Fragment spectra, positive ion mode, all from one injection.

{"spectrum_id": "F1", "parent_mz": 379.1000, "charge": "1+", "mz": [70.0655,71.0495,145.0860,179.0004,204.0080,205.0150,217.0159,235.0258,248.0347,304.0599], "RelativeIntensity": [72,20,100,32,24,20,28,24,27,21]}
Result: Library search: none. No formula scored well. Fragments with one fitting formula: 145.0860 C7H13O3+, 71.0495 C4H7O+, 70.0655 C4H8N+. Often a marker: 70.0655 (proline immonium); isomers are possible. Retention time: 67 s.

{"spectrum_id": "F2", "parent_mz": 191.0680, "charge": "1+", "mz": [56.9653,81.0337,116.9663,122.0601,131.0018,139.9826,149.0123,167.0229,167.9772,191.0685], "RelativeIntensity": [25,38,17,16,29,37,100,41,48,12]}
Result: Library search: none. No formula scored well. Fragments with one fitting formula: 122.0601 C7H8NO+, 81.0337 C5H5O+. Retention time: 70 s.

{"spectrum_id": "F3", "parent_mz": 344.1819, "charge": "1+", "mz": [64.8941,69.9366,70.0656,86.0966,87.0441,105.0336,116.0707,156.1011,163.0750,201.1230], "RelativeIntensity": [3,3,20,22,4,5,100,3,11,38], "label": ["","","C4H8N+","C5H12N+","","C7H5O+","C5H10NO2+","","C10H11O2+","C9H17N2O3+"]}
Result: [M+H]+ of C15H25N3O6; a weak lead is Asp-Ile-Pro, CCC(C)C(NC(=O)C(N)CC(=O)O)C(=O)N1CCCC1C(=O)O or something close to it. Class: Carboxylic acids and derivatives. Retention time: 71 s.
Chance of each structure for C15H25N3O6 [M+H]+: Asp-Ile-Pro, CCC(C)C(NC(=O)C(N)CC(=O)O)C(=O)N1CCCC1C(=O)O, p=0.46 | Asp-Leu-Pro, CC(C)CC(NC(=O)C(N)CC(=O)O)C(=O)N1CCCC1C(=O)O, p=0.05 | other, p=0.49

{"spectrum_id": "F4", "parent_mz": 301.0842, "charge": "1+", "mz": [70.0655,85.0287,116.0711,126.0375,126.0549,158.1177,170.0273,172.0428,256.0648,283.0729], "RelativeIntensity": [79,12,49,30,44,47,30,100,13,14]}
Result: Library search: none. Tentative formulas, best first: C12H17N2O5S+, score 0.29. Neutral losses: H2O to 283.0729, C5H7NO3 to 172.0428. Fragments with one fitting formula: 158.1177 C8H16NO2+, 126.0549 C6H8NO2+, 116.0711 C5H10NO2+, 85.0287 C4H5O2+, 70.0655 C4H8N+. Often a marker: 70.0655 (proline immonium); isomers are possible. Retention time: 68 s.

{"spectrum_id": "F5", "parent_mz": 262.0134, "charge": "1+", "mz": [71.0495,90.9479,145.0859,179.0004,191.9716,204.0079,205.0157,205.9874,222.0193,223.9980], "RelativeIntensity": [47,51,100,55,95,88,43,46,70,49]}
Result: Reads as inorganic or metal-containing ion. Retention time: 71 s.

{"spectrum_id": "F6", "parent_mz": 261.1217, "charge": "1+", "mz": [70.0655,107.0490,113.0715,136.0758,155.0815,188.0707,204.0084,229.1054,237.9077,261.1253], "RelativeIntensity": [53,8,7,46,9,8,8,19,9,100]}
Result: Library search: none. No formula scored well. Fragments with one fitting formula: 155.0815 C7H11N2O2+, 136.0758 C8H10NO+, 113.0715 C5H9N2O+, 107.0490 C7H7O+, 70.0655 C4H8N+. Often a marker: 136.0758 (tyrosine immonium), 70.0655 (proline immonium); isomers are possible. Retention time: 73 s.

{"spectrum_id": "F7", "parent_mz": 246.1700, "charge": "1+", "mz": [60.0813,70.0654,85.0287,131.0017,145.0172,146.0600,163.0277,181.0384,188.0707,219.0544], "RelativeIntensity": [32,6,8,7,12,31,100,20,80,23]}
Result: Best ion formula, uncertain: C12H24NO4+. Some main peaks are unassigned, so the spectrum may be mixed. Retention time: 73 s.

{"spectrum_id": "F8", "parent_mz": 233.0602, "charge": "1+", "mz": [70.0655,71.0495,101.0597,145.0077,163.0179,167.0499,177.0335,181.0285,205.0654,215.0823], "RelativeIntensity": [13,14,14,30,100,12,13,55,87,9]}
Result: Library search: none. No formula scored well. Neutral losses: CO to 205.0654. Fragments with one fitting formula: 101.0597 C5H9O2+, 71.0495 C4H7O+, 70.0655 C4H8N+. Retention time: 69 s.

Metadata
Sample origin: Homo sapiens
MS platform: Q Exactive
Study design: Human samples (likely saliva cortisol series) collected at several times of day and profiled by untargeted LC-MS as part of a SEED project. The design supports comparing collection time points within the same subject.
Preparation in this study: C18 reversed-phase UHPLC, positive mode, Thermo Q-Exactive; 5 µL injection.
This injection: time: 12:00; method: C18 reversed-phase, positive mode, Q Exactive
Title: SEED - - part 1 Jan 2018
Tags: SEED, Human
